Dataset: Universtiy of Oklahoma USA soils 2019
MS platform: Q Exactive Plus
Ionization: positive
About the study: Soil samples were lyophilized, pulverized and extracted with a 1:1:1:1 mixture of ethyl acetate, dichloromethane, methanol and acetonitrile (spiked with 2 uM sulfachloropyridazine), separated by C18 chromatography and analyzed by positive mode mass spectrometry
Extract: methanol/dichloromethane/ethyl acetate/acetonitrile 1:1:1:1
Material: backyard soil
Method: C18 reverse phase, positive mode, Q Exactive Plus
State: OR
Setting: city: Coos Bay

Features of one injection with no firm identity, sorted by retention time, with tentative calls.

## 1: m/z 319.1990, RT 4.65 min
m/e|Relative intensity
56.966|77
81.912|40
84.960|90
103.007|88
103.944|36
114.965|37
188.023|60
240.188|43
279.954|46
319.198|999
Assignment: Best ion formula, uncertain: C16H28N2NaO3+. Another ion of the same compound would help confirm this.

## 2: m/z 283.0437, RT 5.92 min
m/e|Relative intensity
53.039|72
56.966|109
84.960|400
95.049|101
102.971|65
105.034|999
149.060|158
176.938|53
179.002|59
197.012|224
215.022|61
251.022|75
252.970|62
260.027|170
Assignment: Best ion formula, uncertain: C11H8N4NaO4+.
Peak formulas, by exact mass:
53.039 = C4H5+
105.034 = C7H5O+
149.060 = C7H7N3O+•

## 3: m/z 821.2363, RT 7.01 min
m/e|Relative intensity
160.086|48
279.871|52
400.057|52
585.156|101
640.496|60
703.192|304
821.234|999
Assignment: Likely formula C50H38O10 ([M+Na]+, ion C50H38NaO10+). This scan alone may not settle the call.
Possible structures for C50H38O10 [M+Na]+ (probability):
O=C(Cc1ccccc1)Oc1c(OC(=O)Cc2ccccc2)c(-c2ccc(O)cc2)c(OC(=O)Cc2ccccc2)c(OC(=O)Cc2ccccc2)c1-c1ccc(O)cc1: 0.28
other: 0.72
